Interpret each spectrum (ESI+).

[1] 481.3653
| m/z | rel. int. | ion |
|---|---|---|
| 481.365 | 100 | precursor |
| 329.245 | 30 | C20H34NaO2+ |
| 313.249 | 9 | C20H34NaO+ |
| 244.168 | 6 |  |
| 191.105 | 28 | C10H16NaO2+ |
| 99.962 | 6 |  |
| 87.123 | 6 |  |
Annotation: Best ion formula, uncertain: C30H50NaO3+. Elutes at 7.6 min.

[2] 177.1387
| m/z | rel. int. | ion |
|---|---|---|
| 177.138 | 100 | precursor |
| 160.113 | 4 |  |
| 134.096 | 60 | C9H12N+ (C2H5N lost) |
| 129.979 | 3 |  |
| 119.050 | 14 |  |
| 111.969 | 5 |  |
| 109.077 | 3 | C6H9N2+ (C5H8 lost) |
| 91.055 | 5 | C7H7+ (C4H10N2 lost) |
| 76.027 | 3 |  |
| 58.066 | 5 | C3H8N+ |
Annotation: Ion C11H17N2+, likely [M+H]+ of C11H16N2; structure open. Elutes at 7.6 min.
Chance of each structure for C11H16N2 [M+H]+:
- 1-(3-Methylphenyl)piperazine, Cc1cccc(N2CCNCC2)c1, p=0.20
- 1-(4-methylphenyl)piperazine, Cc1ccc(N2CCNCC2)cc1, p=0.05
- Ortho-Methylphenylpiperazine, Cc1ccccc1N1CCNCC1, p=0.03
- 1-methyl-3-phenylpiperazine, CN1CCNC(c2ccccc2)C1, p=0.03
- none of these, p=0.69

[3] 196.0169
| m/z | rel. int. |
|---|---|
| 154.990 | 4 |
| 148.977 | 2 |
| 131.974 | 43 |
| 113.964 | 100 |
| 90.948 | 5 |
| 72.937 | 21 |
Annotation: Reads as inorganic or metal-containing ion. Elutes at 7.6 min.

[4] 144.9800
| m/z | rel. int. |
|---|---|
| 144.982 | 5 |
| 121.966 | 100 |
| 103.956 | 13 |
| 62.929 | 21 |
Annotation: Reads as inorganic or metal-containing ion. This scan alone may not settle the call. Elutes at 7.6 min.

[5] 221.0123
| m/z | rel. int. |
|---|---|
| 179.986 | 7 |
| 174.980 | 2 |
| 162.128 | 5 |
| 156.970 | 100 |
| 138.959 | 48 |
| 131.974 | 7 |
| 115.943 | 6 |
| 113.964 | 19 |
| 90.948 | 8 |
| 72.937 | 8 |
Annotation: Reads as inorganic or metal-containing ion. Elutes at 7.6 min.

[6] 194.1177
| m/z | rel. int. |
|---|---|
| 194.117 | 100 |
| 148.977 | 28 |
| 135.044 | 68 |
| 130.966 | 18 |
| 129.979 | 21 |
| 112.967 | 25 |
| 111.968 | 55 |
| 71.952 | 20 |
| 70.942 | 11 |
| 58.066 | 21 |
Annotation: Ion C11H16NO2+, likely [M]+ of C11H16NO2; structure open. Elutes at 7.6 min.

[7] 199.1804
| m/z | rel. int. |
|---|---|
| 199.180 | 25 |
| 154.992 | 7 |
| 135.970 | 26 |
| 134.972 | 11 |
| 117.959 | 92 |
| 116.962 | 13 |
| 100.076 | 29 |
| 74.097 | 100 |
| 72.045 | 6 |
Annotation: Ion C11H23N2O+, likely [M+H]+ of C11H22N2O; structure open. Elutes at 7.6 min.

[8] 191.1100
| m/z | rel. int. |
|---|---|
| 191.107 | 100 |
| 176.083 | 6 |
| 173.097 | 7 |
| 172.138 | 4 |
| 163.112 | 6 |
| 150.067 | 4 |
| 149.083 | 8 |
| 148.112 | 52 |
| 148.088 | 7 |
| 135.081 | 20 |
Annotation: No annotation. Elutes at 7.6 min.

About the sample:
Sample origin: Rattus
MS platform: Q Exactive
Study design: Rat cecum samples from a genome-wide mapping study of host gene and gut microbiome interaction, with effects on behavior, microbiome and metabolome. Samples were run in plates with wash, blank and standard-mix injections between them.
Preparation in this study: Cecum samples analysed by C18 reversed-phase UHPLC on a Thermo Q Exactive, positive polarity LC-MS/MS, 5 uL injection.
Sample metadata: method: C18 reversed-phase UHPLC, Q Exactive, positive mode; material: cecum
Dataset: SEED - Rat Cecum
Accession: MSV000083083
